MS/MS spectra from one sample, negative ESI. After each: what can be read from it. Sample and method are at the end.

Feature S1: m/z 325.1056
strong (>30%): 78.959 [O3P-] 152.996 [C3H6O5P-]
medium (5-30%): 96.970 [H2O4P-] 171.103 [C9H15O3-] 325.106 [C12H22O8P- (precursor)]
Likely formula C12H23O8P ([M-H]-, ion C12H22O8P-). Class: Glycerophospholipids.

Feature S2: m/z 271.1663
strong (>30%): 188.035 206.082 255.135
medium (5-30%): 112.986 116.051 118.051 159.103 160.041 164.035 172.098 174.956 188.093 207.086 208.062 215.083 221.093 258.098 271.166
Ion formula probably C13H23N2O4-. This scan alone may not settle the call. Some main peaks are unassigned, so the spectrum may be mixed.

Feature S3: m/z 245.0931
strong (>30%): 74.025 [C2H4NO2- glycinate] 203.083 [C11H11N2O2-] 245.093 [C13H13N2O3- (precursor)]
[M-H]- of C13H14N2O3, probably N-Acetyltryptophan, CC(=O)NC(Cc1c[nH]c2ccccc12)C(=O)O.
Ranked candidates for C13H14N2O3 [M-H]-: N-Acetyltryptophan, CC(=O)NC(Cc1c[nH]c2ccccc12)C(=O)O: 0.87; other: 0.13

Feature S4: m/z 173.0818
strong (>30%): 111.082 [C7H11O-] 173.082 [C8H13O4- (precursor)]
medium (5-30%): 129.092 [C7H13O2-]
Composition C8H13O4-; not identified further. Class: Fatty Acyls.

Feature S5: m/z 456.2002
strong (>30%): 171.103 [C9H15O3-] 396.179 [C16H31NO8P-]
medium (5-30%): 456.201 [C18H35NO10P- (precursor)]
weak (<5%): 224.070 [C7H15NO5P-] 410.195
Tentatively the lipid LPC 9:1;O (C17H34NO8P, [M+HCOO]-).

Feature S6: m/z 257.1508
strong (>30%): 257.151 [C12H21N2O4- (precursor)]
medium (5-30%): 130.087 [C6H12NO2-] 185.166 [C10H21N2O-]
Likely formula C12H22N2O4 ([M-H]-, ion C12H21N2O4-). Class: Carboxylic acids and derivatives.

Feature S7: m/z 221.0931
strong (>30%): 137.072 [C7H9N2O-] 179.083 [C9H11N2O2-]
medium (5-30%): 221.093 [C11H13N2O3- (precursor)]
Likely formula C11H14N2O3 ([M-H]-, ion C11H13N2O3-).
Ranked candidates for C11H14N2O3 [M-H]-: CC(=O)Nc1cc(C)nc(C)c1OC(C)=O: 0.09; CC(=O)Nc1cc(C)cc(NC(C)=O)c1O (in silico): 0.03; CC(=O)Nc1cc(O)c(C)c(NC(C)=O)c1 (in silico): 0.03; other: 0.85

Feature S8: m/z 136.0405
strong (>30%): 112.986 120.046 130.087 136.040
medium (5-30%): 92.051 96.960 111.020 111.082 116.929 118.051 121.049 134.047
Likely formula C7H7NO2 ([M-H]-, ion C7H6NO2-).

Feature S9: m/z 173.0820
strong (>30%): 111.082 [C7H11O-] 173.082 [C8H13O4- (precursor)]
medium (5-30%): 129.092 [C7H13O2-]
Composition C8H13O4-; not identified further. Class: Fatty Acyls.

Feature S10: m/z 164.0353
strong (>30%): 164.035 [C8H6NO3- (precursor)]
medium (5-30%): 120.045 [C7H6NO-] 136.040 [C7H6NO2-]
Likely formula C8H7NO3 ([M-H]-, ion C8H6NO3-).
Ranked candidates for C8H7NO3 [M-H]-: 5-Pyridoxolactone, Cc1ncc2c(c1O)COC2=O: 0.29; 4-Pyridoxolactone, Cc1ncc2c(c1O)C(=O)OC2: 0.08; Formylanthranilic acid, O=CNc1ccccc1C(=O)O: 0.08; Isatinic acid, Nc1ccccc1C(=O)C(=O)O: 0.04; other: 0.51

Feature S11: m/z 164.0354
strong (>30%): 164.035 [C8H6NO3- (precursor)]
medium (5-30%): 120.045 [C7H6NO-] 136.040 [C7H6NO2-]
Likely formula C8H7NO3 ([M-H]-, ion C8H6NO3-).
Ranked candidates for C8H7NO3 [M-H]-: 5-Pyridoxolactone, Cc1ncc2c(c1O)COC2=O: 0.29; 4-Pyridoxolactone, Cc1ncc2c(c1O)C(=O)OC2: 0.08; Formylanthranilic acid, O=CNc1ccccc1C(=O)O: 0.08; Isatinic acid, Nc1ccccc1C(=O)C(=O)O: 0.04; other: 0.51

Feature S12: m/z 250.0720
strong (>30%): 162.056 [C9H8NO2-] 188.071 [C11H10NO2-] 206.082 [C11H12NO3-]
Likely formula C12H13NO5 ([M-H]-, ion C12H12NO5-).

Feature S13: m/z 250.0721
strong (>30%): 162.056 [C9H8NO2-] 188.072 [C11H10NO2-] 206.082 [C11H12NO3-]
Likely formula C12H13NO5 ([M-H]-, ion C12H12NO5-).

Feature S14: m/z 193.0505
strong (>30%): 193.051 [C10H9O4- (precursor)]
medium (5-30%): 177.020 [C9H5O4-] 178.027 [C9H6O4-•]
Likely formula C10H10O4 ([M-H]-, ion C10H9O4-).

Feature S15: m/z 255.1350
strong (>30%): 206.082 [C11H12NO3-]
medium (5-30%): 207.085 255.135 [C12H19N2O4- (precursor)]
Likely formula C12H20N2O4 ([M-H]-, ion C12H19N2O4-). This scan alone may not settle the call.

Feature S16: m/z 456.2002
strong (>30%): 171.103 [C9H15O3-] 396.179 [C16H31NO8P-]
medium (5-30%): 78.959 [O3P-]
Tentatively the lipid LPC 9:1;O (C17H34NO8P, [M+HCOO]-).

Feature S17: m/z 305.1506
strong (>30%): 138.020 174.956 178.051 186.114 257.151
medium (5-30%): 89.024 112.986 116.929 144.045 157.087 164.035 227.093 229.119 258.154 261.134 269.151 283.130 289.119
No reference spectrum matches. Formula candidates: C16H21N2O4- (score 0.57, explains 72%). Top candidate: [M-H]- of C16H22N2O4. If C16H21N2O4-: assigned ions: 289.119 C15H17N2O4-, 229.119 C10H17N2O4-, 186.114 C9H16NO3-, 178.051 C9H8NO3-, 164.035 C8H6NO3-, 157.087 C8H13O3-, 144.045 C9H6NO-, 138.020 C6H4NO3-, 89.024 C3H5O3-.

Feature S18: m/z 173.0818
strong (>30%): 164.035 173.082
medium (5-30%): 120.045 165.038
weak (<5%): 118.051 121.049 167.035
Ion formula probably C8H13O4-. Some main peaks are unassigned, so the spectrum may be mixed.

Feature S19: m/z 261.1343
strong (>30%): 125.097 [C8H13O-] 187.098 [C9H15O4-] 261.134 [C12H21O6- (precursor)]
Composition C12H21O6-; not identified further.

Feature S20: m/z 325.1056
strong (>30%): 152.996 [C3H6O5P-]
medium (5-30%): 78.959 [O3P-]
Likely formula C12H23O8P ([M-H]-, ion C12H22O8P-).

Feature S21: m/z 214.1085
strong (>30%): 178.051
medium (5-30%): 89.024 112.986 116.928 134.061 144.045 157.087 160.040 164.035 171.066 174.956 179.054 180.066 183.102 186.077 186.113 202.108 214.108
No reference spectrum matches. Formula: undetermined. Neutral losses: CO to 186.113. Low-mass fragments fit 157.087 C8H13O3-, 89.024 C3H5O3-.

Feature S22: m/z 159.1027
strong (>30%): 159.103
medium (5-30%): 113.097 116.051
Composition C8H15O3-; not identified further.

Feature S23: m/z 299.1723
strong (>30%): 196.134 [C11H18NO2-] 239.140 [C12H19N2O3-] 256.167 [C12H22N3O3-] 299.173 [C13H23N4O4- (precursor)]
medium (5-30%): 213.161 [C11H21N2O2-]
Likely formula C13H24N4O4 ([M-H]-, ion C13H23N4O4-).

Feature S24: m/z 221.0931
strong (>30%): 221.093 [C11H13N2O3- (precursor)]
medium (5-30%): 165.056 [C9H9O3-]
weak (<5%): 166.059
Likely formula C11H14N2O3 ([M-H]-, ion C11H13N2O3-).

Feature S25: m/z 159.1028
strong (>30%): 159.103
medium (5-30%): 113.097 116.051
Composition C8H15O3-; not identified further.
